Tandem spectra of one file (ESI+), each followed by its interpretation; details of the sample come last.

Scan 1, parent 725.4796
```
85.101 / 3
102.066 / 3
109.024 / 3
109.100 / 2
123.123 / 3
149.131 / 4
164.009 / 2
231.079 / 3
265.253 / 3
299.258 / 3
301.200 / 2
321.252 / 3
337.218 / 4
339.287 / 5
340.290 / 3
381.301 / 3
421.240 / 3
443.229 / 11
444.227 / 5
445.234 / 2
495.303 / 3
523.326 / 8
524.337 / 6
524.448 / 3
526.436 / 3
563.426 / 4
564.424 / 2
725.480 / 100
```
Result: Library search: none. Formula: undetermined. Mass differences fit C6H10O5 to 563.426. Fragments with one fitting formula: 85.101 C6H13+. Elutes at 505 s.

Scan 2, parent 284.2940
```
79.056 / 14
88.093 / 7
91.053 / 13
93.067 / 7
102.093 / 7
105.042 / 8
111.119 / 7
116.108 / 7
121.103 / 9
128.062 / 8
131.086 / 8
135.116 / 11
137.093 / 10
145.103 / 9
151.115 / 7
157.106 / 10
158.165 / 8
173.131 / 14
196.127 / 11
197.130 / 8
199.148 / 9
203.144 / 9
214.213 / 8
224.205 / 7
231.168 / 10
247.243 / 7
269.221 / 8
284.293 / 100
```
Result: Ion formula probably C18H38NO+. This scan alone may not settle the call. Elutes at 526 s.

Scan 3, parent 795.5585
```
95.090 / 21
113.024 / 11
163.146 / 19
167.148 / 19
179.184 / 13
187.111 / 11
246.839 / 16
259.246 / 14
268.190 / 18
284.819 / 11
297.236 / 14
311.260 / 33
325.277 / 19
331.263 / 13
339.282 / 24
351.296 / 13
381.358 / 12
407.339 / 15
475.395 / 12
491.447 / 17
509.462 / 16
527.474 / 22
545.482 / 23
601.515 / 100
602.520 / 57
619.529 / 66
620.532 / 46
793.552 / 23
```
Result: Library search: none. Formula: undetermined. Mass differences fit C6H8O6 to 619.529. Fragments with one fitting formula: 113.024 C5H5O3+. Elutes at 564 s.

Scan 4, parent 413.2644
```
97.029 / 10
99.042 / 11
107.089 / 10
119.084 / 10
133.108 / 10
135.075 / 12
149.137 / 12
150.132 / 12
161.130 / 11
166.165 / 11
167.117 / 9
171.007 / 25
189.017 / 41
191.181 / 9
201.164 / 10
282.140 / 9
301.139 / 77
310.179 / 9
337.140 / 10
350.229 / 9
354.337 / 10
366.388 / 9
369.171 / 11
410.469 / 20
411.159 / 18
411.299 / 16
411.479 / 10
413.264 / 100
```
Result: [M+Na]+ of C24H38O4; a weak lead is Dioctyl Phthalate, CCCCCCCCOC(=O)c1ccccc1C(=O)OCCCCCCCC or something close to it. Elutes at 565 s.

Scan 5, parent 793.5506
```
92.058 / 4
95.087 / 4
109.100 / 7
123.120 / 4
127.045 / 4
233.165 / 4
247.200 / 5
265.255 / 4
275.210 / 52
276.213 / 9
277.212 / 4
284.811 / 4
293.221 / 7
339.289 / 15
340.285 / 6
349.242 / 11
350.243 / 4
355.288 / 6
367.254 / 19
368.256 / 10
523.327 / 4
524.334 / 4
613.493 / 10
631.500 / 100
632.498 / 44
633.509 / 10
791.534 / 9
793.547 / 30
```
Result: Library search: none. Formula: undetermined. Mass differences fit C6H10O5 to 631.500, C6H12O6 to 613.493. Elutes at 574 s.

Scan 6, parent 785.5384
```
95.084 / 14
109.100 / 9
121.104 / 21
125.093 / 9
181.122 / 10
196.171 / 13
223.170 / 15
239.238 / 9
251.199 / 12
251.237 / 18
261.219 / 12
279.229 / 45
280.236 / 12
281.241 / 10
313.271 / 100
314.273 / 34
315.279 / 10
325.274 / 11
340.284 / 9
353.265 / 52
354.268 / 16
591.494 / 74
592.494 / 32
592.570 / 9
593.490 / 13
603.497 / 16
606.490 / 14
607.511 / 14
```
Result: Ion formula probably C41H79NaO10P+. This scan alone may not settle the call. Elutes at 589 s.
Annotated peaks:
  313.271: C19H37O3+
  239.238: C16H31O+
  223.170: C14H23O2+
  125.093: C6H14NaO+

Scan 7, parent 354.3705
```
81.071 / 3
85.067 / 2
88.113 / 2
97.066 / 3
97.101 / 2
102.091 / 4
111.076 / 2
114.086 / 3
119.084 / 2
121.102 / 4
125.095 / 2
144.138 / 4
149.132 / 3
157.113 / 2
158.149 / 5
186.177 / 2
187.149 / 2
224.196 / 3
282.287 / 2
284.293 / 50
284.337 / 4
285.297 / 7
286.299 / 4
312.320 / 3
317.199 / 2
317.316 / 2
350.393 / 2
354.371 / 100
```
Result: Ion C23H48NO+, likely [M+H]+ of C23H47NO; structure open. Elutes at 589 s.
Annotated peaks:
  354.371: C23H48NO+ precursor
  284.293: C18H38NO+ (C5H10 lost)
  149.132: C11H17+
  144.138: C8H18NO+
  125.095: C8H13O+
  121.102: C9H13+
  102.091: C5H12NO+
  97.101: C7H13+
  97.066: C6H9O+
  88.113: C5H14N+
  81.071: C6H9+
Chance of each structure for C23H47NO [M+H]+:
  amylamine-C18:0, CCCCCCCCCCCCCCCCCC(=O)NCCCCC, p=0.09
  N-(3-methylbutyl)octadecanamide, CCCCCCCCCCCCCCCCCC(=O)NCCC(C)C, p=0.08
  N-undecyldodecanamide, CCCCCCCCCCCNC(=O)CCCCCCCCCCC, p=0.04
  not listed, p=0.79

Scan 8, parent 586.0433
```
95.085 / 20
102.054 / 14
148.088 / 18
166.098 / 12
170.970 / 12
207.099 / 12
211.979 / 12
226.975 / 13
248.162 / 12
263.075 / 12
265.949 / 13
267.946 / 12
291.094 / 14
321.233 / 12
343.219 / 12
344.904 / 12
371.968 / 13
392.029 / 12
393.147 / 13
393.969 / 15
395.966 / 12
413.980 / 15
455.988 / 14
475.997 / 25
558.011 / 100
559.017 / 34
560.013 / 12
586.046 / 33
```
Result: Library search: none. Formula: undetermined. Mass differences fit C2H4 to 558.011. Fragments with one fitting formula: 102.054 C4H8NO2+. Elutes at 590 s.

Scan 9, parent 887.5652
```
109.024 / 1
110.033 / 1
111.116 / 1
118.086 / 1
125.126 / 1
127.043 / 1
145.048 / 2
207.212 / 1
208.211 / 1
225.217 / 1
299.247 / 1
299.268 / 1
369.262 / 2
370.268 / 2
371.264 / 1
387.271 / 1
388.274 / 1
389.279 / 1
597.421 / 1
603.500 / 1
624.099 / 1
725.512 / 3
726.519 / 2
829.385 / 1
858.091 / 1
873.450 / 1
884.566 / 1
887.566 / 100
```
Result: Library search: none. Formula: undetermined. Mass differences fit C6H10O5 to 725.512. Fragments with one fitting formula: 118.086 C5H12NO2+, 111.116 C8H15+. Elutes at 598 s.

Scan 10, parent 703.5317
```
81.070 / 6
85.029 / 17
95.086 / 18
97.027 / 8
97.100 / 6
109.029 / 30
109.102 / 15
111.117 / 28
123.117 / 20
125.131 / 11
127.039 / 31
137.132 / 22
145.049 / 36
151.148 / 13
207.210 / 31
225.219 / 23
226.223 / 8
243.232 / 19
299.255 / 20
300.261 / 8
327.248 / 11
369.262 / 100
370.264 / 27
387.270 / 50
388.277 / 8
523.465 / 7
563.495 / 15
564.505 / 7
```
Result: Ion C39H75O10+, likely [M+H]+ of C39H74O10; structure open. Elutes at 599 s.
Annotated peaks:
  563.495: C32H67O7+
  387.270: C21H39O6+
  299.255: C18H35O3+
  243.232: C15H31O2+
  225.219: C15H29O+
  207.210: C15H27+
  151.148: C11H19+
  145.049: C6H9O4+
  137.132: C10H17+
  127.039: C6H7O3+
  125.131: C9H17+
  123.117: C9H15+
  111.117: C8H15+
  109.102: C8H13+
  109.029: C6H5O2+
  97.100: C7H13+
  97.027: C5H5O2+
  95.086: C7H11+
  85.029: C4H5O2+
  81.070: C6H9+

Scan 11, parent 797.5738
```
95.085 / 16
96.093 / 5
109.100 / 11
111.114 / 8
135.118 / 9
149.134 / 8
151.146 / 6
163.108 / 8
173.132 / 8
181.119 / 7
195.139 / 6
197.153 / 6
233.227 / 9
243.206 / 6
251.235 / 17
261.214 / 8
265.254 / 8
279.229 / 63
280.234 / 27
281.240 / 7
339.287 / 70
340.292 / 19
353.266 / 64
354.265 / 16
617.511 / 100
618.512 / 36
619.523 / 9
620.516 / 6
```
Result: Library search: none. Formula: undetermined. Mass differences fit C6H12O6 to 617.511. Fragments with one fitting formula: 149.134 C11H17+, 135.118 C10H15+. Elutes at 601 s.

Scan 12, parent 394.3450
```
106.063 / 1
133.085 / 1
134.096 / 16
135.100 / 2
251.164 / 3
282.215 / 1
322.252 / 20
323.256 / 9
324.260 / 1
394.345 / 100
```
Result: [M+H]+ of C28H43N; best candidate, uncertain: DODPA, CC(C)(C)CC(C)(C)c1ccc(Nc2ccc(C(C)(C)CC(C)(C)C)cc2)cc1. Class: Benzene and substituted derivatives. Elutes at 605 s.
Annotated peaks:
  394.345: C28H44N+ precursor
  322.252: C23H32N+ (C5H12 lost)
  134.096: C9H12N+
Chance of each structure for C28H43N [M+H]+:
  DODPA, CC(C)(C)CC(C)(C)c1ccc(Nc2ccc(C(C)(C)CC(C)(C)C)cc2)cc1, p=0.70
  CCCCCC(C)(C)c1ccc(Nc2ccc(C(C)(C)CCCCC)cc2)cc1, p=0.12
  CCC(C)(C)C(C)(C)c1ccc(Nc2ccc(C(C)(C)C(C)(C)CC)cc2)cc1, p=0.04
  not listed, p=0.14

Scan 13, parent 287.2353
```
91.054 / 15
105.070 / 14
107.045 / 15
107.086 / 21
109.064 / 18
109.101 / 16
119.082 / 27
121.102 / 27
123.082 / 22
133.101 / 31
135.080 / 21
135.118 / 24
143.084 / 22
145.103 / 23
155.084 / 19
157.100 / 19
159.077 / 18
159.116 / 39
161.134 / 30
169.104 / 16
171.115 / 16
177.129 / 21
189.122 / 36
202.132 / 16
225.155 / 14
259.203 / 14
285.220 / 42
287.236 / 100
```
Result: Ion formula probably C20H31O+. Elutes at 607 s.
Annotated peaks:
  287.236: C20H31O+ precursor
  177.129: C12H17O+
  171.115: C13H15+
  161.134: C12H17+
  159.116: C12H15+
  157.100: C12H13+
  155.084: C12H11+
  145.103: C11H13+
  143.084: C11H11+
  135.118: C10H15+
  135.080: C9H11O+
  133.101: C10H13+
  123.082: C8H11O+
  121.102: C9H13+
  109.101: C8H13+
  109.064: C7H9O+
  107.086: C8H11+
  105.070: C8H9+
  91.054: C7H7+

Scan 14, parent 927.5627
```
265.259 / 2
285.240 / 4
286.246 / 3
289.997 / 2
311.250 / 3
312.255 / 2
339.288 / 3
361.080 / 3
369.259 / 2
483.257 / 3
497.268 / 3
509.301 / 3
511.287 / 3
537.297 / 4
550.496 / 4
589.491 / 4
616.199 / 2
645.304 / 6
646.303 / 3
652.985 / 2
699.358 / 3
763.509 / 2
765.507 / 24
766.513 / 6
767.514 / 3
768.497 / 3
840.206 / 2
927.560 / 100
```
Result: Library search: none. Formula: undetermined. Mass differences fit C6H10O5 to 765.507. Elutes at 612 s.

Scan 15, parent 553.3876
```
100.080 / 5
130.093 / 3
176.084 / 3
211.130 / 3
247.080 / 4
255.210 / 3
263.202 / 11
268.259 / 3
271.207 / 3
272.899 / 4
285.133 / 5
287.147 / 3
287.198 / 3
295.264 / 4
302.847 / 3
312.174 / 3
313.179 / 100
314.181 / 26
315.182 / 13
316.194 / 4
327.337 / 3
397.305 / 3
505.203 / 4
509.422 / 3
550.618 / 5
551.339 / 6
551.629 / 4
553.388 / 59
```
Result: Ion formula probably C30H58NaO5S+. Elutes at 620 s.
Annotated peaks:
  553.388: C30H58NaO5S+ precursor
  313.179: C15H30NaO3S+
Chance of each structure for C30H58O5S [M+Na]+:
  Didodecyl 3,3'-sulphinylbispropionate, CCCCCCCCCCCCOC(=O)CC[S+]([O-])CCC(=O)OCCCCCCCCCCCC, p=0.37
  not listed, p=0.63

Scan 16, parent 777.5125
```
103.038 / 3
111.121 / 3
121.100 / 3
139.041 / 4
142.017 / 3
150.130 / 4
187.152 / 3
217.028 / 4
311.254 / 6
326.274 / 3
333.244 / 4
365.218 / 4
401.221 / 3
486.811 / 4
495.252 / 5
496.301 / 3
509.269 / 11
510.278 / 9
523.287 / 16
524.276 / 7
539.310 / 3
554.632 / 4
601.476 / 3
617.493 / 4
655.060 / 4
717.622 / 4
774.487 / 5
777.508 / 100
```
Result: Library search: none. Formula: undetermined. Mass differences fit C6H8O6 to 601.476. Fragments with one fitting formula: 150.130 C10H16N+, 103.038 C4H7O3+. Elutes at 622 s.

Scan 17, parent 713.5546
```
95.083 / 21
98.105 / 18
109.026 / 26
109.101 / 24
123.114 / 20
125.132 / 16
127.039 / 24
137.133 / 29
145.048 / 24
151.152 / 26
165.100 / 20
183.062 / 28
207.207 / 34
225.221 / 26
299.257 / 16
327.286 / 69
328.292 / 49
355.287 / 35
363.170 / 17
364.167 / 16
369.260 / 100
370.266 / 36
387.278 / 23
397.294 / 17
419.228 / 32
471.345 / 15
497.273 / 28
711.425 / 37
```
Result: Ion formula probably C41H77O9+. This ion alone may not settle the call. Elutes at 633 s.
Annotated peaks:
  419.228: C20H35O9+
  397.294: C23H41O5+
  387.278: C21H39O6+
  355.287: C21H39O4+
  327.286: C20H39O3+
  299.257: C18H35O3+
  225.221: C15H29O+
  145.048: C6H9O4+
  137.133: C10H17+
  127.039: C6H7O3+
  125.132: C9H17+
  109.101: C8H13+

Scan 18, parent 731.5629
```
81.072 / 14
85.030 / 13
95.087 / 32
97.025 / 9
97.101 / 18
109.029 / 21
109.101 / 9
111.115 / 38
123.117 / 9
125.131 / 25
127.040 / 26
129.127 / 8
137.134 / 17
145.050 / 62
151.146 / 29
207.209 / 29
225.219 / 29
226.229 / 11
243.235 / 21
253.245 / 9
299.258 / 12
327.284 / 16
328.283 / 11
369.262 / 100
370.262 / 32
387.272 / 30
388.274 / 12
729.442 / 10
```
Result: Ion formula probably C41H79O10+. Elutes at 633 s.
Annotated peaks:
  299.258: C18H35O3+
  225.219: C15H29O+
  207.209: C15H27+
  145.050: C6H9O4+
  137.134: C10H17+
  129.127: C8H17O+
  127.040: C6H7O3+
  125.131: C9H17+
  123.117: C9H15+
  111.115: C8H15+
  109.101: C8H13+
  109.029: C6H5O2+
  97.101: C7H13+
  95.087: C7H11+
  85.030: C4H5O2+

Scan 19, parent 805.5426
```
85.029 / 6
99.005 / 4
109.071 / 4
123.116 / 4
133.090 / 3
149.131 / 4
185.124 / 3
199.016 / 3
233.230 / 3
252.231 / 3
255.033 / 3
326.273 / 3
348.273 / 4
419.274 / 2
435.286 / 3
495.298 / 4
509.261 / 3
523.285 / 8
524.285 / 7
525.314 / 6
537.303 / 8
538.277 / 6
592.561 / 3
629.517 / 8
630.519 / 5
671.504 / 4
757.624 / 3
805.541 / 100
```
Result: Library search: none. Formula: undetermined. Mass differences fit C6H8O6 to 629.517. Fragments with one fitting formula: 85.029 C4H5O2+. Elutes at 654 s.

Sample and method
Source given for the study: environmental samples
Acquired on: maXis
Preparation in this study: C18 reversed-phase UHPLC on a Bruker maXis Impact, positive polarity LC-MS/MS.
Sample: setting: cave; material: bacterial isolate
Study: Cave Bacteria Metabolic Profiling
